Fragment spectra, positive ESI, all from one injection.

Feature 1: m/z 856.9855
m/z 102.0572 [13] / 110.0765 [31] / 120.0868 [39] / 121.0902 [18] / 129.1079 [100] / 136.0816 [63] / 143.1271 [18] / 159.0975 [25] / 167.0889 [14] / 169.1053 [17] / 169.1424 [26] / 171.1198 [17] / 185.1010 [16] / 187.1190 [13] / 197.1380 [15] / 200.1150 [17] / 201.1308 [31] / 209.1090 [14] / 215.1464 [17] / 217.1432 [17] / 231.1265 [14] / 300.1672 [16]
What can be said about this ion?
Low-mass fragments fit 143.1271 C6H15N4+. RT 401 s.

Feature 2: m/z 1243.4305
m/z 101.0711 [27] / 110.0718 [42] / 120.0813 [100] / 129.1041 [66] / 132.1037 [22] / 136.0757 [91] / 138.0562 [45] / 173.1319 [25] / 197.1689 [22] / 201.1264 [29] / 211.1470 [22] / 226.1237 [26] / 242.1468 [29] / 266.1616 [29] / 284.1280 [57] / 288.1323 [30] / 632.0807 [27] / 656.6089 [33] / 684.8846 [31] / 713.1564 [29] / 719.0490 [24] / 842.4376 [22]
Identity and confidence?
Low-mass fragments fit 173.1319 C13H17+, 136.0757 C8H10NO+, 101.0711 C4H9N2O+. Often a marker: 136.0757 (tyrosine immonium); isomers are possible. RT 410 s.

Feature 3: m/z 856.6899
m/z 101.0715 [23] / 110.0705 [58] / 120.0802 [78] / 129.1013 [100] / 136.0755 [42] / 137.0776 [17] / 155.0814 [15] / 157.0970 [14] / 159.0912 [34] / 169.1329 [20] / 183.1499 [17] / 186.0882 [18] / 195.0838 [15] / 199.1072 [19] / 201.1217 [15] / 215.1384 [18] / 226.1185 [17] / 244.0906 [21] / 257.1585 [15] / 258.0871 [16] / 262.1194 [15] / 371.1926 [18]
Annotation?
Low-mass fragments fit 136.0755 C8H10NO+, 101.0715 C4H9N2O+. Often a marker: 136.0755 (tyrosine immonium); isomers are possible. RT 411 s.

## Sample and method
Sample origin: Homo sapiens
Mass spectrometer: maXis
Study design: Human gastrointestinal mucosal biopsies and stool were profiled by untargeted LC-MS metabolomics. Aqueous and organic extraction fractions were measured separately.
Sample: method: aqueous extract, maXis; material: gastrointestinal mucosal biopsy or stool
Project: Human dataset
Tags: Human, Gastrointestinal tract
